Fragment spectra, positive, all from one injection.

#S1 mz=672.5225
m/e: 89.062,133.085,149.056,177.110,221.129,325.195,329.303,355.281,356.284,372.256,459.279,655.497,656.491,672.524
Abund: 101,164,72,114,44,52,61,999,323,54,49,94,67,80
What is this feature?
Best ion formula, uncertain: C34H74NO11+. This scan alone may not settle the call. tR 470 s.

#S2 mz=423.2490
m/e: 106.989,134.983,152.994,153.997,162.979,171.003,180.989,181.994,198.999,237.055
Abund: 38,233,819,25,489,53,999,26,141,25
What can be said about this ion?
[M+H]+ of C20H39O7P; a weak lead is dibutyl 2-dibutoxyphosphorylbutanedioate, CCCCOC(=O)CC(C(=O)OCCCC)P(=O)(OCCCC)OCCCC or something close to it. Likely class: Organic phosphonic acids and derivatives. Confidence 0.52. tR 472 s.
Peak assignments: 134.983: C3H4O4P+; 152.994: C3H6O5P+; 162.979: C4H4O5P+; 180.989: C4H6O6P+; 198.999: C4H8O7P+
Chance of each structure for C20H39O7P [M+H]+: dibutyl 2-dibutoxyphosphorylbutanedioate, CCCCOC(=O)CC(C(=O)OCCCC)P(=O)(OCCCC)OCCCC: 0.47; other: 0.53

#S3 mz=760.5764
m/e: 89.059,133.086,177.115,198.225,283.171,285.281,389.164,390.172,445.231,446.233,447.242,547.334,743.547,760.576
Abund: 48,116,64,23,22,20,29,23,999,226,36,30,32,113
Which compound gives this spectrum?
Best ion formula, uncertain: C38H82NO13+. Some main peaks are unassigned, so the spectrum may be mixed. tR 473 s.

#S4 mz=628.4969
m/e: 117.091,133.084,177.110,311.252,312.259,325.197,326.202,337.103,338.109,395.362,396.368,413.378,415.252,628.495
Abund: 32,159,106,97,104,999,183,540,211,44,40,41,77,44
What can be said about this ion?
Best ion formula, uncertain: C32H70NO10+. tR 474 s.

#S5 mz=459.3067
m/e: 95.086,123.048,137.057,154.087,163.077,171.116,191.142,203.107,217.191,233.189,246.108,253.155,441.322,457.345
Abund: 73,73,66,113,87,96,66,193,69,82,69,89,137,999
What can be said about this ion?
Small ions: 171.116 C13H15+, 154.087 C8H12NO2+, 95.086 C7H11+. tR 475 s.

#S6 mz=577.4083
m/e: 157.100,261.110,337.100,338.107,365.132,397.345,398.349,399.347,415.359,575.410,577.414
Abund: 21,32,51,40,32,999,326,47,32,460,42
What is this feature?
Best ion formula, uncertain: C34H57O7+. This scan alone may not settle the call. Confidence 0.70. tR 477 s.
Peak assignments: 397.345: C28H45O+ loss of C6H12O6
Chance of each structure for C34H56O7 [M+H]+: CC(C)C(C)CCC(C)C1CCC2C3CC=C4CC(OC5OC(CO)C(O)C(O)C5O)CCC4(C)C3C(=O)CC12C: 0.11; CC1CCC2(CC3CC4C5CCC6CC(OC7OC(CO)C(O)C(O)C7O)CCC6(C)C5CCC4(C)C3C2C)OC1: 0.07; other: 0.82

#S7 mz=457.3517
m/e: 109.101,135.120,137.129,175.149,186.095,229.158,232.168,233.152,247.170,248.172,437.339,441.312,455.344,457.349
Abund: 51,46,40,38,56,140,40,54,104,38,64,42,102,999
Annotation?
Small ions: 109.101 C8H13+. tR 478 s.

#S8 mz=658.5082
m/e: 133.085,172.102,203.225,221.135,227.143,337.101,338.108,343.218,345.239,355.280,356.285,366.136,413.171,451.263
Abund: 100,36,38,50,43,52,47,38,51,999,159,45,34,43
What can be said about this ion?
Best ion formula, uncertain: C33H72NO11+. This scan alone may not settle the call. Some main peaks are unassigned, so the spectrum may be mixed. tR 478 s.

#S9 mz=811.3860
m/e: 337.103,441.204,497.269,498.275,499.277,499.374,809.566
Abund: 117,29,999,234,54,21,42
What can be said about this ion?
Ion C42H60NaO14+, likely [M+Na]+ of C42H60O14; structure open. Confidence 0.74. tR 481 s.
Peak assignments: 337.103: C18H18NaO5+; 497.269: C24H42NaO9+

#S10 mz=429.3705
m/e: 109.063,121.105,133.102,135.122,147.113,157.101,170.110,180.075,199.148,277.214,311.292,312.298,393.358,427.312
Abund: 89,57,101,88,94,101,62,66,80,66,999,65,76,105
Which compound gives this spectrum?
Best ion formula, uncertain: C29H49O2+. This scan alone may not settle the call. tR 481 s.

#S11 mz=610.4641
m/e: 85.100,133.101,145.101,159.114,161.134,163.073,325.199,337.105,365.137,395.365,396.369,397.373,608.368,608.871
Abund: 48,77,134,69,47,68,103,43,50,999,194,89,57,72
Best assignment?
Ion C35H64NO7+, likely [M+NH4]+ of C35H60O7; structure open. Some main peaks are unassigned, so the spectrum may be mixed. tR 482 s.

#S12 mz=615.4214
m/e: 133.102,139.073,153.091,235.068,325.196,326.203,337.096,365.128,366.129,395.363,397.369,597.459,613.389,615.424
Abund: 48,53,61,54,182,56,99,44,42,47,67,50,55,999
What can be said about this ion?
Best ion formula, uncertain: C35H60NaO7+. This scan alone may not settle the call. tR 485 s.

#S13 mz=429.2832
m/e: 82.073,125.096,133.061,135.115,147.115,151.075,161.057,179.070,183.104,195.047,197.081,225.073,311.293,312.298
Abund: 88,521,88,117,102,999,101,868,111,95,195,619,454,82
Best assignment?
Best ion formula, uncertain: C23H41O7+. This ion alone may not settle the call. Confidence 0.52. tR 489 s.
Peak assignments: 125.096: C8H13O+; 151.075: C9H11O2+; 179.070: C10H11O3+; 197.081: C10H13O4+; 311.293: C20H39O2+ loss of C3H2O5

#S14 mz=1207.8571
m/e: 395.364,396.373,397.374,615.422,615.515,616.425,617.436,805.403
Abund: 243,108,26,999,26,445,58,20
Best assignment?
Best ion formula, uncertain: C70H120NaO14+. Some main peaks are unassigned, so the spectrum may be mixed. tR 489 s.

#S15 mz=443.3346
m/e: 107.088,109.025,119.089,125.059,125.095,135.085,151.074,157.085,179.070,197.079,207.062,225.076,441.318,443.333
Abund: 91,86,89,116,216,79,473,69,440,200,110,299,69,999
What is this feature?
Small ions: 157.085 C8H13O3+. tR 489 s.

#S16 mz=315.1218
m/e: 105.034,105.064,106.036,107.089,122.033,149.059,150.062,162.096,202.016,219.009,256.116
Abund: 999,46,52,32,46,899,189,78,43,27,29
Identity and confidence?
[M+H]+ of C18H18O5; best candidate, uncertain: Diethylene glycol dibenzoate, O=C(OCCOCCOC(=O)c1ccccc1)c1ccccc1. Likely class: Benzene and substituted derivatives. This scan alone may not settle the call. Confidence 0.68. tR 490 s.
Peak assignments: 105.034: C7H5O+; 149.059: C9H9O2+ loss of C9H10O3
Chance of each structure for C18H18O5 [M+H]+: Diethylene glycol dibenzoate, O=C(OCCOCCOC(=O)c1ccccc1)c1ccccc1: 0.68; other: 0.32

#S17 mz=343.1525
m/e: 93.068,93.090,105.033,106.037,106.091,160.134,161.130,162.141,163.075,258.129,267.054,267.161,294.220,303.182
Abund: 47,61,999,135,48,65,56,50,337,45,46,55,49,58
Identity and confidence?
[M+H]+ of C20H22O5; best candidate, uncertain: Di(propylene glycol) dibenzoate, CC(COCC(C)OC(=O)c1ccccc1)OC(=O)c1ccccc1. Confidence 0.56. tR 491 s.
Peak assignments: 105.033: C7H5O+; 163.075: C10H11O2+ loss of C10H12O3
Chance of each structure for C20H22O5 [M+H]+: Di(propylene glycol) dibenzoate, CC(COCC(C)OC(=O)c1ccccc1)OC(=O)c1ccccc1: 0.56; 3-(2-benzoyloxypropoxy)propyl benzoate, CC(COCCCOC(=O)c1ccccc1)OC(=O)c1ccccc1: 0.12; 2-(2-benzoyloxypropoxy)propyl benzoate, CC(COC(=O)c1ccccc1)OCC(C)OC(=O)c1ccccc1: 0.12; other: 0.20

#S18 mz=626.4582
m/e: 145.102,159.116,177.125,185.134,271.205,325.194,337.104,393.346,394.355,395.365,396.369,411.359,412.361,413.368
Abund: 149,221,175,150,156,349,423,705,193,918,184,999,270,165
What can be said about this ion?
Best ion formula, uncertain: C35H64NO8+. This scan alone may not settle the call. tR 493 s.

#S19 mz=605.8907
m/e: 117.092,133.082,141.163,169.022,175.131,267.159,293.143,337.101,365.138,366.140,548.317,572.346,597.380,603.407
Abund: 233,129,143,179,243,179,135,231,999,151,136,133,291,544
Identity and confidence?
Small ions: 141.163 C10H21+, 117.092 C6H13O2+. tR 493 s.

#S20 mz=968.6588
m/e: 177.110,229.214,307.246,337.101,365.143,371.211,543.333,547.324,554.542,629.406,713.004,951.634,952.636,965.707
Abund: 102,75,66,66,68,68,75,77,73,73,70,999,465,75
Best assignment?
Best ion formula, uncertain: C45H86N13O10+. Confidence 0.58. tR 495 s.
Peak assignments: 307.246: C16H35O5+; 554.542: C37H68N3+; 951.634: C45H83N12O10+ loss of NH3

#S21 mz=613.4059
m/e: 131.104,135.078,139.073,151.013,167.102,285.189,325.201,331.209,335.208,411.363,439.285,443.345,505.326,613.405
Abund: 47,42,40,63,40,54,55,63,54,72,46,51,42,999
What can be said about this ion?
Best ion formula, uncertain: C35H58NaO7+. This scan alone may not settle the call. tR 496 s.

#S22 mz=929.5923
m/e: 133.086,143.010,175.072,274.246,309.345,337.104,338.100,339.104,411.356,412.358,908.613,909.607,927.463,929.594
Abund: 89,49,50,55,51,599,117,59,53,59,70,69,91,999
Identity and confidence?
Small ions: 133.086 C6H13O3+. tR 496 s.

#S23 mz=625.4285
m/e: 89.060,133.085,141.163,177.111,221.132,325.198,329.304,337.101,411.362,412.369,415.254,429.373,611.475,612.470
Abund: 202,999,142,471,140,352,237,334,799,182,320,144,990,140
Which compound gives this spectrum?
Best ion formula, uncertain: C35H61O9+. Confidence 0.63. tR 496 s.
Peak assignments: 141.163: C10H21+; 221.132: C17H17+; 329.304: C20H41O3+; 411.362: C29H47O+; 412.369: C29H48O+•; 429.373: C29H49O2+ loss of C6H12O7

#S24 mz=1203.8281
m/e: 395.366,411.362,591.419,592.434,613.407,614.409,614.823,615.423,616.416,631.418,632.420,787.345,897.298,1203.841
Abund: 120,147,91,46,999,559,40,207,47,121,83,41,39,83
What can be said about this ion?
Best ion formula, uncertain: C70H116NaO14+. This ion alone may not settle the call. Some main peaks are unassigned, so the spectrum may be mixed. tR 498 s.

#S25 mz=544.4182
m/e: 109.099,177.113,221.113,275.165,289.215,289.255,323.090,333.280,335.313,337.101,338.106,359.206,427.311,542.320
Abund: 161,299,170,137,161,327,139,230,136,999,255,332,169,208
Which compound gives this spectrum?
Best ion formula, uncertain: C30H58NO7+. This scan alone may not settle the call. Some main peaks are unassigned, so the spectrum may be mixed. tR 499 s.

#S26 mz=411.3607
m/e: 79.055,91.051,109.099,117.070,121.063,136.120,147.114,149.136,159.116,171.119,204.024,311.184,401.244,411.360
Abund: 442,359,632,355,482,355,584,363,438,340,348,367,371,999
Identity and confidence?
Best ion formula, uncertain: C29H47O+. This scan alone may not settle the call. Some main peaks are unassigned, so the spectrum may be mixed. tR 499 s.

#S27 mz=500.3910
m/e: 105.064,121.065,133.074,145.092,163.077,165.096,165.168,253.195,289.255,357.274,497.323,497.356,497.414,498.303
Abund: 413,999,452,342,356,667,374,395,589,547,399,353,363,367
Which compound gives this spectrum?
Best ion formula, uncertain: C28H54NO6+. This scan alone may not settle the call. tR 500 s.

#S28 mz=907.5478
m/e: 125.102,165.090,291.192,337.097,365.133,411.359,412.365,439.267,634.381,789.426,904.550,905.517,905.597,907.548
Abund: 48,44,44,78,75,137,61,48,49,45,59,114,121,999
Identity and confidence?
Not annotated. tR 500 s.

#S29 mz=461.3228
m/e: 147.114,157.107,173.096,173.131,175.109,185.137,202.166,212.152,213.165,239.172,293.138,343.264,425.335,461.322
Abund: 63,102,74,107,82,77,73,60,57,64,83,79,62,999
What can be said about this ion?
Best ion formula, uncertain: C28H45O5+. This scan alone may not settle the call. tR 502 s.

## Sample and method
Source: Homo sapiens
Acquired on: maXis
Study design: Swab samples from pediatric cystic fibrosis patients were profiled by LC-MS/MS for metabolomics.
Method: maXis LC-MS/MS
Clinical group: pediatric cystic fibrosis
Study: Pediatric CF samples
Tags: Cystic fibrosis, pediatric
Repository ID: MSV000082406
